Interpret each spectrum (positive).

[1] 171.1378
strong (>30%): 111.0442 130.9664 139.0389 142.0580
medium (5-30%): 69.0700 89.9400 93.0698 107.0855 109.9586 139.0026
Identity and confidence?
C10H19O2+; most likely C10H18O2 as [M+H]+. No structure assigned. Much of the strong signal is not assigned to this ion. Elutes at 283 s.

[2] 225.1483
strong (>30%): 85.0282 [C4H5O2+] 123.1166 [C9H15+]
medium (5-30%): 81.0697 [C6H9+] 99.9690 109.1011 [C8H13+] 143.9587 149.0234 149.0959 [C10H13O+ (C3H8O2 lost)] 150.0266 207.1376 [C13H19O2+ (H2O lost)]
Which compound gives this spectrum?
C13H21O3+; most likely C13H20O3 as [M+H]+. No structure assigned. Estimated probability 0.79. Elutes at 387 s.
Structure candidates for C13H20O3 [M+H]+, most likely first: CC(=O)CC(=O)C1=C(C)CC(O)CC1(C)C: 0.21; other: 0.79

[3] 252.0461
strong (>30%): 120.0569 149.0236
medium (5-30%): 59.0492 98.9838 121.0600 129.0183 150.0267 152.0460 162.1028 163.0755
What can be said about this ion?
Small ions: 59.0492 C3H7O+. Formula: undetermined. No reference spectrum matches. Elutes at 224 s.

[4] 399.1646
strong (>30%): 131.0490 [C9H7O+] 163.0751 [C10H11O2+]
medium (5-30%): 85.0283 [C4H5O2+] 97.0281 [C5H5O2+] 103.0540 [C8H7+] 148.0516 [C9H8O2+•] 161.0594 [C10H9O2+]
weak (<5%): 69.0333 81.0332 132.0524
Best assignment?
Tentatively COc1cc(C=CCO)ccc1OC(CO)COC1OC(CO)C(O)C(O)C1O or a related isomer (C19H28O10, [M+H-H2O]+). Estimated probability 0.50. Elutes at 381 s.
Structure candidates for C19H28O10 [M+H-H2O]+, most likely first: COc1cc(C=CCO)ccc1OC(CO)COC1OC(CO)C(O)C(O)C1O: 0.14; COc1cc(C=CCOC(CO)COC2OC(CO)C(O)C(O)C2O)ccc1O: 0.04; other: 0.82

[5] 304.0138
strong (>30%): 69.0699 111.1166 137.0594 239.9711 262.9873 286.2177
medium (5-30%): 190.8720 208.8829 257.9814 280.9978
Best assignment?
Small ions: 69.0699 C5H9+. Formula: undetermined. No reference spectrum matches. Elutes at 393 s.

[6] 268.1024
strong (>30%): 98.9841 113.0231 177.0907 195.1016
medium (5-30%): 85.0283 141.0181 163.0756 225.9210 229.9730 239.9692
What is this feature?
Best ion formula, uncertain: C9H18NO8+. A better scan would help confirm this. Much of the strong signal is not assigned to this ion. Elutes at 149 s.

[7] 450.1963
strong (>30%): 207.1013 [C12H15O3+] 223.0965 [C12H15O4+]
medium (5-30%): 147.0805 [C10H11O+] 179.0702 [C10H11O3+] 189.0909 [C12H13O2+] 217.0856 [C13H13O3+] 225.1120 [C12H17O4+] 235.0963 [C13H15O4+]
weak (<5%): 157.0646 [C11H9O+] 208.1044
What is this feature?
Best ion formula, uncertain: C19H32NO11+. Estimated probability 0.57. Elutes at 180 s.

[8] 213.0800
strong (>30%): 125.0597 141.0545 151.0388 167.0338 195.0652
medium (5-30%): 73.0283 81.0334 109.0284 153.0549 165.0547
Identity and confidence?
Formula: undetermined. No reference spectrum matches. Elutes at 288 s.

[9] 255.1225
strong (>30%): 131.0491 [C9H7O+] 137.0595 [C8H9O2+] 166.0623 [C9H10O3+•] 213.9228
medium (5-30%): 103.0541 [C8H7+] 119.0491 [C8H7O+] 138.0675 [C8H10O2+•] 158.9969 163.0748 [C10H11O2+ (C3H8O3 lost)] 195.9127
Best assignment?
C13H19O5+; most likely C13H18O5 as [M+H]+. No structure assigned. Estimated probability 0.86. Elutes at 387 s.

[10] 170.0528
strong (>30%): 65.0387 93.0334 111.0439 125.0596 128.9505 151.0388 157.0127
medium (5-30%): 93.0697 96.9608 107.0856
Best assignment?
C8H9O4+; most likely C8H8O4 as [M+H]+. No structure assigned. What was isolated is the M+1 isotope of that ion. Estimated probability 0.88. Elutes at 178 s.

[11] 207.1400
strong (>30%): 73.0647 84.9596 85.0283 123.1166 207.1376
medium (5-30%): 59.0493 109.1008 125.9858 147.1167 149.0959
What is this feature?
Small ions: 59.0493 C3H7O+. Formula: undetermined. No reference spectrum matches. Elutes at 382 s.

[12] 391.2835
strong (>30%): 149.0233 [C8H5O3+] 195.1015 [C11H15O3+]
medium (5-30%): 137.0596 [C8H9O2+] 143.8636 167.0706 [C9H11O3+] 189.9089 189.9234 197.7727
weak (<5%): 150.8141 180.1452
Identity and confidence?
C24H39O4+; most likely C24H38O4 as [M+H]+. No structure assigned. Estimated probability 0.78. Elutes at 382 s.

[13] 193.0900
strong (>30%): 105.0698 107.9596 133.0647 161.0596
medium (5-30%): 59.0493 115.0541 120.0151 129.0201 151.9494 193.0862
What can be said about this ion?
Small ions: 59.0493 C3H7O+. Formula: undetermined. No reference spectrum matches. Elutes at 320 s.

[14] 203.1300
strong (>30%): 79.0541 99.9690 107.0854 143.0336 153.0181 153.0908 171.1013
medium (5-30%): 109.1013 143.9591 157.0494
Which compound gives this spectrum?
Small ions: 109.1013 C8H13+. Formula: undetermined. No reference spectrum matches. Elutes at 199 s.

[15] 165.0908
strong (>30%): 59.0494 [C3H7O+] 73.0647 [C4H9O+ (C6H4O lost)] 105.0699 [C8H9+ (C2H4O2 lost)] 124.9562 133.0648 [C9H9O+ (CH4O lost)] 137.0596 [C8H9O2+ (C2H4 lost)] 142.9668 165.0910 [C10H13O2+ (precursor)]
medium (5-30%): 118.9427 133.0284
Best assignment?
Best ion formula, uncertain: C10H13O2+. This spectrum alone may not be enough to confirm it. Estimated probability 0.71. Elutes at 337 s.

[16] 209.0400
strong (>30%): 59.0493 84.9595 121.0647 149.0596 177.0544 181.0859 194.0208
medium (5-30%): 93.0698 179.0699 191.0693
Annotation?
Formula: undetermined. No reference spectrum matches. Elutes at 272 s.

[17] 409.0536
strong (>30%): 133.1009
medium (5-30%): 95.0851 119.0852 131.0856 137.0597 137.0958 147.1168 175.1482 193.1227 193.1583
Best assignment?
Small ions: 147.1168 C11H15+, 133.1009 C10H13+, 131.0856 C10H11+, 119.0852 C9H11+, 95.0851 C7H11+. Formula: undetermined. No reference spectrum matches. Elutes at 409 s.

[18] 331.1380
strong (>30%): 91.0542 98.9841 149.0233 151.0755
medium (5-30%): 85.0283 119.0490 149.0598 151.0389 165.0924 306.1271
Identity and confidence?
Precursor loses C6H12O6 to 151.0755. Small ions: 91.0542 C7H7+, 85.0283 C4H5O2+. Ranked ion formulas (unconfirmed): C13H24NaO8+ (score 0.17, explains 91%). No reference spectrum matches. Elutes at 158 s.

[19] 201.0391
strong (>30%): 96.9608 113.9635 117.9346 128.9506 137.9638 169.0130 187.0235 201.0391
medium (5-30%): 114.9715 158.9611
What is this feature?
C8H9O6+; most likely C8H8O6 as [M+H]+. No structure assigned. Much of the strong signal is not assigned to this ion. Elutes at 408 s.

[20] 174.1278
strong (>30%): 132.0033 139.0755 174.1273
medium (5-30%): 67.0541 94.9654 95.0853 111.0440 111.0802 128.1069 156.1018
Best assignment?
Best ion formula, uncertain: C12H16N+. Much of the strong signal is not assigned to this ion. Elutes at 289 s.

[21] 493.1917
strong (>30%): 71.0491 [C4H7O+] 85.0285 [C4H5O2+] 153.0548 [C8H9O3+] 185.0806 [C9H13O4+]
medium (5-30%): 69.0335 [C4H5O+] 83.0492 [C5H7O+] 170.0570 [C8H10O4+•] 184.0724 [C9H12O4+•] 197.0813 [C10H13O4+] 471.5752
Identity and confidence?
Tentatively COc1cc(OC2OC(CO)C(O)C(O)C2OC2OC(C)C(O)C(O)C2O)cc(OC)c1OC or a related isomer (C21H32O13, [M+H]+). Estimated probability 0.51. Elutes at 351 s.

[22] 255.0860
strong (>30%): 209.0441 [C10H9O5+ (C2H6O lost)]
medium (5-30%): 95.0491 [C6H7O+] 123.0438 [C7H7O2+] 153.0547 [C8H9O3+] 155.0702 [C8H11O3+] 195.9126 207.0650 [C11H11O4+ (CH4O2 lost)] 213.9214 234.9900 237.0758 [C12H13O5+ (H2O lost)]
What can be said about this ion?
C12H15O6+; most likely C12H14O6 as [M+H]+. No structure assigned. Estimated probability 0.85. Elutes at 408 s.

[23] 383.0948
strong (>30%): 153.0909 [C9H13O2+] 171.1015 [C9H15O3+]
medium (5-30%): 167.0712 172.1051
weak (<5%): 79.0544 86.0722 107.0857 [C8H11+] 115.0802 125.0962
Annotation?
Likely Glucosyringic acid, COc1cc(C(=O)O)cc(OC)c1OC1OC(CO)C(O)C(O)C1O or a close isomer (C15H20O10, [M+Na]+). Class: Tannins. This ion alone may not settle the call. Estimated probability 0.87. Elutes at 217 s.

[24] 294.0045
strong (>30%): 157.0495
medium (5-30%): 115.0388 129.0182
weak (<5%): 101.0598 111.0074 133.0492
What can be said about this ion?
Ranked ion formulas (unconfirmed): C10H9NNaO6S+ (score 0.43, explains 91%). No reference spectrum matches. Elutes at 221 s.

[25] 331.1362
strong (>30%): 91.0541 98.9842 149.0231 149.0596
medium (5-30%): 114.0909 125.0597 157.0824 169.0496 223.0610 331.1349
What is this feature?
Small ions: 125.0597 C7H9O2+, 91.0541 C7H7+. Ranked ion formulas (unconfirmed): C13H24NaO8+ (score 0.42, explains 77%). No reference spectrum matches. Elutes at 247 s.

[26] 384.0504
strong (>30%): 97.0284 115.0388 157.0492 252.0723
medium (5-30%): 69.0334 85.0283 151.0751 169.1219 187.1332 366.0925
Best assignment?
Small ions: 115.0388 C5H7O3+, 97.0284 C5H5O2+, 85.0283 C4H5O2+. Ranked ion formulas (unconfirmed): C14H14N3O8S+ (score 0.20, explains 84%). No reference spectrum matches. Elutes at 168 s.

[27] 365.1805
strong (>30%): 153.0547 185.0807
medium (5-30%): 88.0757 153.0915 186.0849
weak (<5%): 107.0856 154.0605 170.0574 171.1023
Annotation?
Small ions: 153.0915 C9H13O2+, 153.0547 C8H9O3+, 88.0757 C4H10NO+. Formula: undetermined. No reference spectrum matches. Elutes at 301 s.

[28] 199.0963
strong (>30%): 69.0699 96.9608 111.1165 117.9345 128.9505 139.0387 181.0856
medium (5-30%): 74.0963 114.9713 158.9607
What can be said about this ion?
C10H15O4+; most likely C10H14O4 as [M+H]+. No structure assigned. Much of the strong signal is not assigned to this ion. Elutes at 182 s.

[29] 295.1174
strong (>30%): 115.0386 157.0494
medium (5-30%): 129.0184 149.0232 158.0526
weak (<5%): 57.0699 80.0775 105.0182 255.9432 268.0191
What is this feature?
Ranked ion formulas (unconfirmed): C15H19O6+ (score 0.88, explains 76%). Top candidate: [M+H]+ of C15H18O6. If C15H19O6+: main product ions: 157.0494 C7H9O4+, 149.0232 C8H5O3+, 129.0184 C5H5O4+, 115.0386 C5H7O3+, 105.0182 C3H5O4+. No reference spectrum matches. Elutes at 158 s.

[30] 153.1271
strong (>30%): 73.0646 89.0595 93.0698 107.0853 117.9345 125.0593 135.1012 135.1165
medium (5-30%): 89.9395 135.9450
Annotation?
C10H17O+; most likely C10H16O as [M+H]+. No structure assigned. Elutes at 270 s.

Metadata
The study covers: Bacteria, Fungi
Instrument: Q Exactive Plus
Extract: 50% methanol soak
Method: reverse phase LC-MS/MS, Q Exactive Plus
Material: wood shavings extract
Title: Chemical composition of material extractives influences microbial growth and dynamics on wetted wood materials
